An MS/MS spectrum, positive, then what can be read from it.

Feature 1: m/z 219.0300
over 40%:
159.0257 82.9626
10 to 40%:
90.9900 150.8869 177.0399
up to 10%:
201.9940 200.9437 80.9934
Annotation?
Reads as inorganic or metal-containing ion. This scan alone may not settle the call. Estimated probability 0.78. Elutes at 1.8 min.

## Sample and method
Source: Homo sapiens
MS platform: LTQ Orbitrap Velos (Thermo Scientific)
Material: maternal plasma
Title: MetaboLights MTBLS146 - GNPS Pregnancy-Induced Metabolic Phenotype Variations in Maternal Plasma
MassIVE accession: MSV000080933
